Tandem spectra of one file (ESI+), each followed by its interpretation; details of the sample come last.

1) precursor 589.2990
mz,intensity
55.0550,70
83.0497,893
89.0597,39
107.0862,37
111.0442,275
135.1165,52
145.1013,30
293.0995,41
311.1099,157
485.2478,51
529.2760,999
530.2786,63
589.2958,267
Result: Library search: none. Formula: undetermined. Small ions: 111.0442 C6H7O2+, 83.0497 C5H7O+. Retention time: 5.1 min.

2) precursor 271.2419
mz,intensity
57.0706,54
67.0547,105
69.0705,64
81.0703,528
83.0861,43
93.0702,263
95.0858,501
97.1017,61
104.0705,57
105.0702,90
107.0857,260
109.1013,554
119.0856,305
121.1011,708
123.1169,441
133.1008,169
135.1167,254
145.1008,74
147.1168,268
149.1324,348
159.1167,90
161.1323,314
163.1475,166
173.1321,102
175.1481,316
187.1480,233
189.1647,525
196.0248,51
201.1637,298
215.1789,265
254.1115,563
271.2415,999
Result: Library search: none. Formula: undetermined. Small ions: 161.1323 C12H17+, 159.1167 C12H15+, 149.1324 C11H17+, 147.1168 C11H15+, 135.1167 C10H15+, 123.1169 C9H15+, 121.1011 C9H13+, 119.0856 C9H11+, 109.1013 C8H13+, 107.0857 C8H11+, 105.0702 C8H9+, 97.1017 C7H13+, 95.0858 C7H11+, 93.0702 C7H9+, 83.0861 C6H11+, 81.0703 C6H9+, 69.0705 C5H9+, 67.0547 C5H7+. Retention time: 5.2 min.

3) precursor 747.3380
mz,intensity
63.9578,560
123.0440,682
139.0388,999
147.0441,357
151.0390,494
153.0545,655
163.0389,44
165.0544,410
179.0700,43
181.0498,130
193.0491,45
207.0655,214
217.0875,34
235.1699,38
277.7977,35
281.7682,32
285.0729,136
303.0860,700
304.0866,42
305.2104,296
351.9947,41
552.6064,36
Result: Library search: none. Formula: undetermined. Small ions: 153.0545 C8H9O3+, 139.0388 C7H7O3+, 123.0440 C7H7O2+. Retention time: 5.2 min.

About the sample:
Species: Euphorbiaceae
Instrument: Q-Exactive Plus
Study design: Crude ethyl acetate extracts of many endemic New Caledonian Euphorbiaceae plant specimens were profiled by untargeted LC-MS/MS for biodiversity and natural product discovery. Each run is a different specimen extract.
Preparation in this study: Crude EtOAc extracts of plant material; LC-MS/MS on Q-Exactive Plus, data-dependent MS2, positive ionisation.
Run details: method: Q-Exactive Plus, ddMS2, positive mode; extract: ethyl acetate; setting: New Caledonia; material: plant crude extract
Title: New Caledonian Euphorbiaceae part2
Accession: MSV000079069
